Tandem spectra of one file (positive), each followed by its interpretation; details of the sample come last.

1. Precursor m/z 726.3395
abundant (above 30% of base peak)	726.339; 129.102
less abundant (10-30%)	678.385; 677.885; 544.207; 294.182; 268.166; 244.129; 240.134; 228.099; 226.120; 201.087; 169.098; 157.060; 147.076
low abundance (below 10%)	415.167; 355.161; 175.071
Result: Fragments with one fitting formula: 169.098 C8H13N2O2+, 147.076 C5H11N2O3+, 129.102 C6H13N2O+. Observed at 3.5 min.

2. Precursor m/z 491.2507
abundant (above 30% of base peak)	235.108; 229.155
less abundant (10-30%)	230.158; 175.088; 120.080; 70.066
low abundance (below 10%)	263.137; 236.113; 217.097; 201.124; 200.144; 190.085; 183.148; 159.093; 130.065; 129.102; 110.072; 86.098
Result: Ion formula probably C24H35N4O7+. Observed at 3.6 min.
Annotated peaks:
110.072: C5H8N3+
120.080: C8H10N+
129.102: C6H13N2O+
130.065: C9H8N+
200.144: C14H18N+
201.124: C9H17N2O3+
217.097: C12H13N2O2+
229.155: C11H21N2O3+
235.108: C12H15N2O3+

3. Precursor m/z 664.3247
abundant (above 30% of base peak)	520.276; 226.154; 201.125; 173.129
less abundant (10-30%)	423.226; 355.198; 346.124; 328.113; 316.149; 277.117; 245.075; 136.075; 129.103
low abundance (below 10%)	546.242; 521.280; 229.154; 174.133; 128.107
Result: Fragments with one fitting formula: 173.129 C8H17N2O2+, 129.103 C6H13N2O+, 128.107 C7H14NO+. Observed at 3.4 min.

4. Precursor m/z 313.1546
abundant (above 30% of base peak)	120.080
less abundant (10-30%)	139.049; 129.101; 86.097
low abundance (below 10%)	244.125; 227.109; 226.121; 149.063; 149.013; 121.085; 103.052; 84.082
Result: Likely formula C18H20N2O3 ([M+H]+, ion C18H21N2O3+). This scan alone may not settle the call. Observed at 3.2 min.
Annotated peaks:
120.080: C8H10N+
129.101: C6H13N2O+
Candidates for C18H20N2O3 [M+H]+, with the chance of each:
0.35 Phe-Phe, NC(Cc1ccccc1)C(=O)NC(Cc1ccccc1)C(=O)O
0.65 other

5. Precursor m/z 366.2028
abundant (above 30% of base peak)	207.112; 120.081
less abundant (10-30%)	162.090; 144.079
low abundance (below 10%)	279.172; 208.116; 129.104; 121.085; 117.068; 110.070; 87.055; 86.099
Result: Likely formula C18H27N3O5 ([M+H]+, ion C18H28N3O5+). Observed at 3.3 min.
Annotated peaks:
87.055: C3H7N2O+
120.081: C8H10N+
162.090: C10H12NO+
207.112: C11H15N2O2+
Candidates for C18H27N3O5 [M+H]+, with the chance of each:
0.23 Ser-Phe-Leu, CC(C)CC(NC(=O)C(Cc1ccccc1)NC(=O)C(N)CO)C(=O)O
0.15 Ser-Phe-Ile, CCC(C)C(NC(=O)C(Cc1ccccc1)NC(=O)C(N)CO)C(=O)O
0.62 other

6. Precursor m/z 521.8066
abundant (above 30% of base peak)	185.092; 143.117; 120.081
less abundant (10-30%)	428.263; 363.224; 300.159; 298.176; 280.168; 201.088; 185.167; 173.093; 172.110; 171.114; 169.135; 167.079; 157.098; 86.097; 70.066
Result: Fragments with one fitting formula: 120.081 C8H10N+, 86.097 C5H12N+, 70.066 C4H8N+. Observed at 3.6 min.

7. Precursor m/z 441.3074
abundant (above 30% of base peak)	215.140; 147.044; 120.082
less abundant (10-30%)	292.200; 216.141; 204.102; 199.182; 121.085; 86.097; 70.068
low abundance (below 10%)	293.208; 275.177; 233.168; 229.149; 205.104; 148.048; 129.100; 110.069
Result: Ion formula probably C22H41N4O5+. Observed at 3.3 min.
Annotated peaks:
86.097: C5H12N+
120.082: C8H10N+
147.044: C9H7O2+
204.102: C12H14NO2+
215.140: C10H19N2O3+
293.208: C13H29N2O5+

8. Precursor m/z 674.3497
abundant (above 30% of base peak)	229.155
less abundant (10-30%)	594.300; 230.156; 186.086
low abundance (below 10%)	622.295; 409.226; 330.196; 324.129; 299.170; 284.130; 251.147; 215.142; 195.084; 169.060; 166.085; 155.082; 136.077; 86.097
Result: Fragments with one fitting formula: 155.082 C7H11N2O2+, 86.097 C5H12N+. Observed at 3.4 min.

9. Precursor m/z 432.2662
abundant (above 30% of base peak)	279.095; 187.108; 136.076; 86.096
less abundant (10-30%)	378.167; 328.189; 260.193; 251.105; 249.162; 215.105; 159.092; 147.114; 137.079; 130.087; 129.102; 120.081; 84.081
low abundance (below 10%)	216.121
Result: Fragments with one fitting formula: 159.092 C10H11N2+, 136.076 C8H10NO+, 129.102 C6H13N2O+, 120.081 C8H10N+, 86.096 C5H12N+, 84.081 C5H10N+. Observed at 3.5 min.

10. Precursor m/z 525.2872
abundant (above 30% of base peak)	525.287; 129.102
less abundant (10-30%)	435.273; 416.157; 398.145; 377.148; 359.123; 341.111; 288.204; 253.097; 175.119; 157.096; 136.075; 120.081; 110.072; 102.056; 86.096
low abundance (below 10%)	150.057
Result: Fragments with one fitting formula: 129.102 C6H13N2O+, 120.081 C8H10N+, 86.096 C5H12N+. Observed at 3.2 min.

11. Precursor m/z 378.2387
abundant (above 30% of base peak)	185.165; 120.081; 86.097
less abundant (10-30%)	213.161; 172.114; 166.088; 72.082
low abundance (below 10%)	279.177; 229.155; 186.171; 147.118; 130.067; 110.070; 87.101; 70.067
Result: Likely formula C20H31N3O4 ([M+H]+, ion C20H32N3O4+). This scan alone may not settle the call. Observed at 3.4 min.
Annotated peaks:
86.097: C5H12N+
120.081: C8H10N+
185.165: C10H21N2O+
229.155: C11H21N2O3+
Candidates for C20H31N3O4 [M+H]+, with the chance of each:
0.05 Phe-Val-Ile, CCC(C)C(NC(=O)C(NC(=O)C(N)Cc1ccccc1)C(C)C)C(=O)O
0.04 Phe-Leu-Val, CC(C)CC(NC(=O)C(N)Cc1ccccc1)C(=O)NC(C(=O)O)C(C)C
0.04 Phe-Ile-Val, CCC(C)C(NC(=O)C(N)Cc1ccccc1)C(=O)NC(C(=O)O)C(C)C
0.87 other

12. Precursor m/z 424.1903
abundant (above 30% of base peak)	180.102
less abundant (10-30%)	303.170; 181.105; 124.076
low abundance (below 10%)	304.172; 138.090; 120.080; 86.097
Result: Formula candidates: C20H30N3O5S+ 0.58. The first would be C20H29N3O5S as [M+H]+. Assuming C20H30N3O5S+: fragments: 303.170 C17H23N2O3+, 180.102 C10H14NO2+, 124.076 C7H10NO+. Observed at 3.6 min.

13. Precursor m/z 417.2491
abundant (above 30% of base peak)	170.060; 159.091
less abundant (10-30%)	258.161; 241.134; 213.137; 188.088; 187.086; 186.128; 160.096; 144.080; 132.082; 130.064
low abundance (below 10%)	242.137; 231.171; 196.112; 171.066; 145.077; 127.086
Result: [M+H]+ of C22H32N4O4; a weak lead is CC(C)CC(NC(=O)C(NC(=O)C(N)Cc1c[nH]c2ccccc12)C(C)C)C(=O)O or something close to it. Observed at 3.7 min.
Annotated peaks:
127.086: C6H11N2O+
144.080: C10H10N+
145.077: C9H9N2+
159.091: C10H11N2+
170.060: C11H8NO+
186.128: C13H16N+
187.086: C11H11N2O+
196.112: C14H14N+
231.171: C11H23N2O3+
241.134: C15H17N2O+
258.161: C17H22O2+•
Candidates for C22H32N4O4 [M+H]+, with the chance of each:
0.24 CC(C)CC(NC(=O)C(NC(=O)C(N)Cc1c[nH]c2ccccc12)C(C)C)C(=O)O
0.07 CCC(C)C(NC(=O)C(NC(=O)C(N)Cc1c[nH]c2ccccc12)C(C)C)C(=O)O
0.69 other

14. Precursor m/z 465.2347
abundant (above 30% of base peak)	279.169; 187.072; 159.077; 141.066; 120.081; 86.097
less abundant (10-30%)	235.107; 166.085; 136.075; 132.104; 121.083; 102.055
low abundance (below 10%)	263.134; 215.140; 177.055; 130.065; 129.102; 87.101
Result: Likely formula C22H32N4O7 ([M+H]+, ion C22H33N4O7+). Observed at 3.4 min.
Annotated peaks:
86.097: C5H12N+
102.055: C4H8NO2+
120.081: C8H10N+
129.102: C6H13N2O+
130.065: C9H8N+
136.075: C8H10NO+
141.066: C6H9N2O2+
159.077: C6H11N2O3+
166.085: C7H10N4O+•
177.055: C10H9O3+
187.072: C7H11N2O4+
235.107: C12H15N2O3+
263.134: C9H19N4O5+

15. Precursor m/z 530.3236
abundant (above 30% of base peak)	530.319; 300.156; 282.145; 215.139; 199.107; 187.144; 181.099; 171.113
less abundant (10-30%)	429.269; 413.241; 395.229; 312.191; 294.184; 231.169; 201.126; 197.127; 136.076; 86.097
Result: Fragments with one fitting formula: 171.113 C8H15N2O2+, 136.076 C8H10NO+. Observed at 3.1 min.

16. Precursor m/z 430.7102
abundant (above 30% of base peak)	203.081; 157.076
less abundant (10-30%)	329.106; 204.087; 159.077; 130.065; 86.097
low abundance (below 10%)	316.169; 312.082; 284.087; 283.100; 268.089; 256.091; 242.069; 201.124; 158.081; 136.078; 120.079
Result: Fragments with one fitting formula: 159.077 C6H11N2O3+, 157.076 C10H9N2+, 130.065 C9H8N+, 86.097 C5H12N+. Observed at 3.2 min.

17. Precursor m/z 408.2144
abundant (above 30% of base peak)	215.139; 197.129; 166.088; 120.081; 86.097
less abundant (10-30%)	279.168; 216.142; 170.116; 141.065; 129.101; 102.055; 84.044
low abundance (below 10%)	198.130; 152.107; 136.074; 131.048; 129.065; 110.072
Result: [M+H]+ of C20H29N3O6; a weak lead is Glu-Ile-Phe, CCC(C)C(NC(=O)C(N)CCC(=O)O)C(=O)NC(Cc1ccccc1)C(=O)O or something close to it. Likely class: Polypeptides. Observed at 3.3 min.
Annotated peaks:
84.044: C4H6NO+
86.097: C5H12N+
102.055: C4H8NO2+
120.081: C8H10N+
129.101: C6H13N2O+
141.065: C6H9N2O2+
152.107: C9H14NO+
197.129: C10H17N2O2+
215.139: C10H19N2O3+
Candidates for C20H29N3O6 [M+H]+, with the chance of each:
0.30 Glu-Leu-Phe, CC(C)CC(NC(=O)C(N)CCC(=O)O)C(=O)NC(Cc1ccccc1)C(=O)O
0.28 Glu-Ile-Phe, CCC(C)C(NC(=O)C(N)CCC(=O)O)C(=O)NC(Cc1ccccc1)C(=O)O
0.42 other

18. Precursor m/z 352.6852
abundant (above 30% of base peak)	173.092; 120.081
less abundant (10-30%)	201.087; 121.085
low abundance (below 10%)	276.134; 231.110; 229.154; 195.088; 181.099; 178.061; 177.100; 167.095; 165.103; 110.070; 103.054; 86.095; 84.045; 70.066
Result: Fragments with one fitting formula: 120.081 C8H10N+, 103.054 C8H7+, 84.045 C4H6NO+. Observed at 3.4 min.

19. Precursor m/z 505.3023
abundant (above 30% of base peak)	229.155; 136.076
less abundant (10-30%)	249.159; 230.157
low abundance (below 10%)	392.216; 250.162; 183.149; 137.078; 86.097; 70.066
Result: [M+H]+ of C26H40N4O6; a weak lead is CCC(C)C(NC(=O)C1CCCN1C(=O)C(NC(=O)C(N)Cc1ccc(O)cc1)C(C)CC)C(=O)O or something close to it. Observed at 3.4 min.
Annotated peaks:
86.097: C5H12N+
136.076: C8H10NO+
183.149: C10H19N2O+
229.155: C11H21N2O3+
249.159: C14H21N2O2+

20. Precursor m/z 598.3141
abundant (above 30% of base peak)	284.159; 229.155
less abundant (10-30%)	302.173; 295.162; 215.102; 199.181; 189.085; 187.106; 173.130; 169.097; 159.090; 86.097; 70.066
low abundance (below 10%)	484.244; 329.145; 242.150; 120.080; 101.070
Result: Fragments with one fitting formula: 169.097 C8H13N2O2+, 120.080 C8H10N+, 86.097 C5H12N+. Observed at 3.3 min.

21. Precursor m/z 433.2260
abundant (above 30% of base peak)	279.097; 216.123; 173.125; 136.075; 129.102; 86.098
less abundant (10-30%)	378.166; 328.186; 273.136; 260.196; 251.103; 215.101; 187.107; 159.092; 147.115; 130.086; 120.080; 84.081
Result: Fragments with one fitting formula: 159.092 C10H11N2+, 130.086 C6H12NO2+, 129.102 C6H13N2O+, 120.080 C8H10N+, 84.081 C5H10N+. Observed at 3.5 min.

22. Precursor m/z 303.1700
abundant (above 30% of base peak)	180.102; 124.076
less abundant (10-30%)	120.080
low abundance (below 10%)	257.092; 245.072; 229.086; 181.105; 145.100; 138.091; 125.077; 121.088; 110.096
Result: Ion formula probably C17H23N2O3+. Observed at 3.5 min.
Annotated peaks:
110.096: C7H12N+
120.080: C8H10N+
124.076: C7H10NO+
138.091: C8H12NO+
180.102: C10H14NO2+
229.086: C14H13O3+ loss of C3H10N2

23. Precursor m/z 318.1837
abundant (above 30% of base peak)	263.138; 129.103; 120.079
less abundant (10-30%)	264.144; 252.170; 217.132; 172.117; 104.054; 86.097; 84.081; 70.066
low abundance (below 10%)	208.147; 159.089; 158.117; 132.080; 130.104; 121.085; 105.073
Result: Fragments with one fitting formula: 158.117 C8H16NO2+, 129.103 C6H13N2O+, 121.085 C5H13O3+, 86.097 C5H12N+. Observed at 3.3 min.

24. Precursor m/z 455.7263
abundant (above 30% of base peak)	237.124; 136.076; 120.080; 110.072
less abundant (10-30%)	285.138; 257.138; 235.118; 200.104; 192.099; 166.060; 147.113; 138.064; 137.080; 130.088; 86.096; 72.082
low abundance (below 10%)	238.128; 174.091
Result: Fragments with one fitting formula: 136.076 C8H10NO+, 110.072 C5H8N3+, 86.096 C5H12N+. Observed at 3.5 min.

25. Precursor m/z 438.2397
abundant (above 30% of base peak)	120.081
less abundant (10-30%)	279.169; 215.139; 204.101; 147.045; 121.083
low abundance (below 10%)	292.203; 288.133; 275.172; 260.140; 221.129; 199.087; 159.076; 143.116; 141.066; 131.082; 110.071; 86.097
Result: [M+H]+ of C25H31N3O4; a weak lead is Dicoumaroyl Spermidine, O=C(C=Cc1ccc(O)cc1)NCCCCNCCCNC(=O)C=Cc1ccc(O)cc1 or something close to it. This scan alone may not settle the call. Observed at 3.3 min.
Annotated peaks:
86.097: C5H12N+
110.071: C5H8N3+
120.081: C8H10N+
141.066: C6H9N2O2+
147.045: C9H7O2+
159.076: C6H11N2O3+
204.101: C12H14NO2+
215.139: C10H19N2O3+
221.129: C12H17N2O2+
Candidates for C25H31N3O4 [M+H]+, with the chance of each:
0.34 Dicoumaroyl Spermidine, O=C(C=Cc1ccc(O)cc1)NCCCCNCCCNC(=O)C=Cc1ccc(O)cc1
0.66 other

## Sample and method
Organism or sample type: Mus musculus
Mass spectrometer: impact
Method: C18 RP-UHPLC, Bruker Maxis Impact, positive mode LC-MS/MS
